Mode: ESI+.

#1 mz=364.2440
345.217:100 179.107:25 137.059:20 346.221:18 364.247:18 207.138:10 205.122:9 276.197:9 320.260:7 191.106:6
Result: Ion formula probably C21H34NO4+. Some main peaks are unassigned, so the spectrum may be mixed. It comes off at 7.1 min.

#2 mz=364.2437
364.248:100[precursor] 345.217:78 137.059:59[C8H9O2+] 320.259:38[C20H34NO2+ (loss of CO2)] 179.106:37[C11H15O2+ (loss of C10H19NO2)] 207.137:33[C13H19O2+ (loss of C8H15NO2)] 322.202:24[C18H28NO4+ (loss of C3H6)] 261.184:19[C17H25O2+ (loss of C4H9NO2)] 276.196:19[C17H26NO2+ (loss of C4H8O2)] 318.242:19[C20H32NO2+ (loss of CH2O2)]
Result: Ion formula probably C21H34NO4+. It comes off at 7.1 min.

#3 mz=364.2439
364.248:100[precursor] 137.059:61[C8H9O2+] 320.259:40[C20H34NO2+ (loss of CO2)] 345.217:35 179.107:32[C11H15O2+ (loss of C10H19NO2)] 207.138:31[C13H19O2+ (loss of C8H15NO2)] 261.185:28[C17H25O2+ (loss of C4H9NO2)] 322.201:28[C18H28NO4+ (loss of C3H6)] 276.196:20[C17H26NO2+ (loss of C4H8O2)] 278.211:17[C17H28NO2+ (loss of C4H6O2)]
Result: Ion formula probably C21H34NO4+. It comes off at 7.1 min.

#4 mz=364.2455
137.059:100[C8H9O2+] 364.249:53[precursor] 179.107:49[C11H15O2+ (loss of C10H19NO2)] 207.138:48[C13H19O2+ (loss of C8H15NO2)] 320.257:26[C20H34NO2+ (loss of CO2)] 276.195:16[C17H26NO2+ (loss of C4H8O2)] 249.185:14[C16H25O2+ (loss of C5H9NO2)] 345.219:13 128.070:12[C6H10NO2+] 322.201:11[C18H28NO4+ (loss of C3H6)]
Result: Ion formula probably C21H34NO4+. It comes off at 7.1 min.

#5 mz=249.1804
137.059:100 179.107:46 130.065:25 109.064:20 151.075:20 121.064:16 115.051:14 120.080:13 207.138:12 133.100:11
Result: Tentative formulas, best first: C16H25O2+, score 0.11. It comes off at 7.2 min.

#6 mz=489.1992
390.138:100 472.175:81[C26H27NNaO6+ (loss of NH3)] 120.080:46[C8H10N+] 279.170:39 185.164:27[C10H21N2O+] 489.206:24 391.140:22 473.178:21 301.090:19 344.131:17
Result: Ion formula probably C26H30N2NaO6+. Another ion of the same compound would help confirm this. It comes off at 7.2 min.

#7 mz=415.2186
128.070:100[C6H10NO2+] 288.160:44[C17H22NO3+ (loss of C6H9NO2)] 211.076:43[C14H11O2+] 354.206:35[C22H28NO3+ (loss of CH3NO2)] 229.086:26[C14H13O3+ (loss of C9H18N2O2)] 352.192:15[C22H26NO3+ (loss of CH5NO2)] 398.195:14[C23H28NO5+ (loss of NH3)] 149.022:12[C8H5O3+] 270.151:12 286.143:12[C17H20NO3+ (loss of C6H11NO2)]
Result: C23H31N2O5+; most likely C23H30N2O5 as [M+H]+. No structure assigned. It comes off at 7.2 min.

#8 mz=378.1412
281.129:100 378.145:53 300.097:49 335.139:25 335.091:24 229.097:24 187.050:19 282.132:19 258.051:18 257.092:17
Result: Losses from the precursor: C6H6 to 300.097. Tentative formulas, best first: C19H25NO5P+, score 0.12. It comes off at 7.3 min.

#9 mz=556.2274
409.179:100 324.163:63 339.101:29[C15H19N2O5S+] 410.182:23 427.190:19[C20H31N2O6S+ (loss of C5H7NO3)] 481.201:16[C23H33N2O7S+ (loss of C2H5NO2)] 236.074:16 306.153:14 340.087:13 325.167:13
Result: C25H38N3O9S+; most likely C25H37N3O9S as [M+H]+. No structure assigned. Likely class: Carboxylic acids and derivatives. It comes off at 7.3 min.

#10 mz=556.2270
409.179:100 324.163:57 410.182:21 339.101:19[C15H19N2O5S+] 427.190:18[C20H31N2O6S+ (loss of C5H7NO3)] 306.152:13 481.200:13[C23H33N2O7S+ (loss of C2H5NO2)] 325.166:11 340.087:10 239.062:10[C14H11N2S+]
Result: C25H38N3O9S+; most likely C25H37N3O9S as [M+H]+. No structure assigned. Likely class: Carboxylic acids and derivatives. It comes off at 7.4 min.

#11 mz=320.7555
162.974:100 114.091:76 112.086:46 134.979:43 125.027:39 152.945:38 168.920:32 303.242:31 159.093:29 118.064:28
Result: Unassigned. It comes off at 7.4 min.

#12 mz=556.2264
409.179:100 324.163:54 410.180:20 427.190:17 481.200:17[C23H33N2O7S+ (loss of C2H5NO2)] 306.152:13 325.165:11 130.049:9[C5H8NO3+] 556.232:8[precursor] 239.062:7
Result: C25H38N3O9S+; most likely C25H37N3O9S as [M+H]+. No structure assigned. Likely class: Carboxylic acids and derivatives. It comes off at 7.4 min.

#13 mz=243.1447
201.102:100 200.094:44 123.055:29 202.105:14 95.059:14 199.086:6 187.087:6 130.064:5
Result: Tentative formulas, best first: C15H19N2O+, score 0.25. It comes off at 7.4 min.

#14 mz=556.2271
409.179:100 324.162:49 410.179:30 306.151:20 427.188:19[C20H31N2O6S+ (loss of C5H7NO3)] 130.049:12[C5H8NO3+] 481.199:11[C23H33N2O7S+ (loss of C2H5NO2)] 381.184:11 239.065:10[C10H11N2O5+] 325.163:9
Result: C25H38N3O9S+; most likely C25H37N3O9S as [M+H]+. No structure assigned. Likely class: Carboxylic acids and derivatives. It comes off at 7.5 min.

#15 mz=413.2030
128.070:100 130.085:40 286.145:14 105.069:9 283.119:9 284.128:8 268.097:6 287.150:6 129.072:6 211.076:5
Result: Tentative formulas, best first: C23H29N2O5+, score 0.73. The first would be C23H28N2O5 as [M+H]+. Assuming C23H29N2O5+: fragments: 284.128 C17H18NO3+, 268.097 C16H14NO3+, 211.076 C14H11O2+, 130.085 C6H12NO2+, 128.070 C6H10NO2+, 105.069 C8H9+. It comes off at 7.6 min.

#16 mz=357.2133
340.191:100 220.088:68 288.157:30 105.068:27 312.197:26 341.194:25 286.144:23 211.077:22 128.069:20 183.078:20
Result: Tentative formulas, best first: C21H29N2O3+, score 0.58. The first would be C21H28N2O3 as [M+H]+. Assuming C21H29N2O3+: fragment formulas: 340.191 C21H26NO3+, 312.197 C20H26NO2+, 288.157 C17H22NO3+, 286.144 C17H20NO3+, 183.078 C13H11O+, 128.069 C6H10NO2+, 105.068 C8H9+. It comes off at 7.6 min.

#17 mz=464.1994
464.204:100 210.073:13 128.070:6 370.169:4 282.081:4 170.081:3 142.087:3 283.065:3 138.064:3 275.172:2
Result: Tentative formulas, best first: C22H30N3O8+, score 0.09. It comes off at 7.6 min.

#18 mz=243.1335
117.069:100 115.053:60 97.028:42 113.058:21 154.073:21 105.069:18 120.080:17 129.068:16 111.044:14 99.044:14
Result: Tentative formulas, best first: C11H19N2O4+, score 0.22; C16H19O2+, score 0.19. It comes off at 7.8 min.

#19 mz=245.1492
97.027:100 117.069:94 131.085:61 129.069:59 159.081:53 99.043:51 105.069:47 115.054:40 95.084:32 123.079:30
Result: Tentative formulas, best first: C11H21N2O4+, score 0.21. It comes off at 7.8 min.

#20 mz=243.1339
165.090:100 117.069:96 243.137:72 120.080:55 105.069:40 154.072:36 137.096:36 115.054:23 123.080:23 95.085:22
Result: Tentative formulas, best first: C11H19N2O4+, score 0.12. It comes off at 8.0 min.

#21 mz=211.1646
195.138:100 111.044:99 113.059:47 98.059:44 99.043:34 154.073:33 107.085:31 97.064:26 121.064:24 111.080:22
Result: Not annotated. It comes off at 8.1 min.

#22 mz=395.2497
128.070:100[C6H10NO2+] 130.086:27[C6H12NO2+] 268.190:17[C15H26NO3+ (loss of C6H9NO2)] 332.224:7[C20H30NO3+ (loss of CH5NO2)] 266.174:7[C15H24NO3+ (loss of C6H11NO2)] 353.223:6 129.073:5 395.254:5[precursor] 282.112:5 334.237:5[C20H32NO3+ (loss of CH3NO2)]
Result: Ion formula probably C21H35N2O5+. It comes off at 8.1 min.

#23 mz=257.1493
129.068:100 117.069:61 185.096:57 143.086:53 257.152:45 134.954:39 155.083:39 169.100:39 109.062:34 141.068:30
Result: Tentative formulas, best first: C17H21O2+, score 0.25. It comes off at 8.2 min.

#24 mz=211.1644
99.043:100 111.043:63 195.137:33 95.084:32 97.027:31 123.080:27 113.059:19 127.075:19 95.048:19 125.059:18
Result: Not annotated. It comes off at 8.3 min.

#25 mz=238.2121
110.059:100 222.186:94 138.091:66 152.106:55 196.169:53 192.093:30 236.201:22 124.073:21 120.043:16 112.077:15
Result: Unassigned. It comes off at 8.3 min.

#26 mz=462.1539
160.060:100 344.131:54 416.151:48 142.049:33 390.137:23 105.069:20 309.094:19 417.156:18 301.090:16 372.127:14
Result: Losses from the precursor: CH2O2 to 416.151. Tentative formulas, best first: C19H28NO12+, score 0.33; C23H28NO7S+, score 0.09. It comes off at 8.3 min.

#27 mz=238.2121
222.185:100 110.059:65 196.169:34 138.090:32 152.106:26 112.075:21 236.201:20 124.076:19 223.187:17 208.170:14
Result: Tentative formulas, best first: C15H28NO+, score 0.23. It comes off at 8.4 min.

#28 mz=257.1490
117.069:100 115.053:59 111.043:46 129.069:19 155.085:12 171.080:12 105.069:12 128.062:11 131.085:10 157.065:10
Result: Tentative formulas, best first: C17H21O2+, score 0.32. It comes off at 8.4 min.

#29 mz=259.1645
117.069:100[C9H9+ (loss of C8H14O2)] 111.043:81[C6H7O2+ (loss of C11H16)] 217.122:70[C14H17O2+ (loss of C3H6)] 105.069:50[C8H9+ (loss of C9H14O2)] 159.081:50[C11H11O+ (loss of C6H12O)] 131.085:48[C10H11+ (loss of C7H12O2)] 129.069:45[C10H9+ (loss of C7H14O2)] 115.053:37[C9H7+ (loss of C8H16O2)] 113.059:36[C6H9O2+ (loss of C11H14)] 243.138:32[C16H19O2+ (loss of CH4)]
Result: Ion formula probably C17H23O2+. The call may need more than this one scan. It comes off at 8.5 min.

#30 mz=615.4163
227.175:100 135.091:99[C8H11N2+] 248.175:96[C14H22N3O+] 276.171:95 389.254:74[C21H33N4O3+] 199.181:63[C11H23N2O+] 340.260:41 502.339:40 615.421:21[precursor] 344.233:19[C20H30N3O2+]
Result: [M+H]+ of C33H54N6O5; probably GameXPeptide F, CC(C)CC1NC(=O)C(Cc2ccc(N)cc2)NC(=O)C(CC(C)C)NC(=O)C(CC(C)C)NC(=O)C(CC(C)C)NC1=O or a near isomer. Likely class: Carboxylic acids and derivatives. It comes off at 8.5 min.
Ranked candidates for C33H54N6O5 [M+H]+: GameXPeptide F, CC(C)CC1NC(=O)C(Cc2ccc(N)cc2)NC(=O)C(CC(C)C)NC(=O)C(CC(C)C)NC(=O)C(CC(C)C)NC1=O 73%; not listed 27%

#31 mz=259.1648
117.069:100[C9H9+ (loss of C8H14O2)] 217.122:99[C14H17O2+ (loss of C3H6)] 111.043:87[C6H7O2+ (loss of C11H16)] 159.081:65[C11H11O+ (loss of C6H12O)] 131.085:60[C10H11+ (loss of C7H12O2)] 105.069:59[C8H9+ (loss of C9H14O2)] 129.069:54[C10H9+ (loss of C7H14O2)] 113.059:44[C6H9O2+ (loss of C11H14)] 243.138:43[C16H19O2+ (loss of CH4)] 155.085:37[C12H11+ (loss of C5H12O2)]
Result: Ion formula probably C17H23O2+. The call may need more than this one scan. It comes off at 8.5 min.

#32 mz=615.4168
135.091:100[C8H11N2+] 227.176:98 248.176:93[C14H22N3O+] 389.254:92[C21H33N4O3+] 276.171:90 199.180:61[C11H23N2O+] 340.259:55 502.338:41 615.422:32[precursor] 453.343:20
Result: [M+H]+ of C33H54N6O5; probably GameXPeptide F, CC(C)CC1NC(=O)C(Cc2ccc(N)cc2)NC(=O)C(CC(C)C)NC(=O)C(CC(C)C)NC(=O)C(CC(C)C)NC1=O or a near isomer. Likely class: Carboxylic acids and derivatives. It comes off at 8.5 min.
Ranked candidates for C33H54N6O5 [M+H]+: GameXPeptide F, CC(C)CC1NC(=O)C(Cc2ccc(N)cc2)NC(=O)C(CC(C)C)NC(=O)C(CC(C)C)NC(=O)C(CC(C)C)NC1=O 73%; not listed 27%

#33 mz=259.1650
117.069:100[C9H9+ (loss of C8H14O2)] 217.122:98[C14H17O2+ (loss of C3H6)] 111.043:89[C6H7O2+ (loss of C11H16)] 159.081:68[C11H11O+ (loss of C6H12O)] 131.085:62[C10H11+ (loss of C7H12O2)] 105.069:59[C8H9+ (loss of C9H14O2)] 129.069:54[C10H9+ (loss of C7H14O2)] 113.059:46[C6H9O2+ (loss of C11H14)] 243.138:46[C16H19O2+ (loss of CH4)] 155.085:39[C12H11+ (loss of C5H12O2)]
Result: Ion formula probably C17H23O2+. The call may need more than this one scan. It comes off at 8.5 min.

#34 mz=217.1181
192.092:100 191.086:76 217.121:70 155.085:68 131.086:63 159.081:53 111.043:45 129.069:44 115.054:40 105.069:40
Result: Ion formula probably C14H17O2+. A better scan would help confirm this. It comes off at 8.6 min.

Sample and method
Source: Photorhabdus or Xenorhabdus
Mass spectrometer: impact
Preparation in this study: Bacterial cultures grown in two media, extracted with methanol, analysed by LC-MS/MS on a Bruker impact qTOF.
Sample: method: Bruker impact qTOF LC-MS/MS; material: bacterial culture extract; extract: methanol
Study: PhotoXeno Thai screen
Keywords: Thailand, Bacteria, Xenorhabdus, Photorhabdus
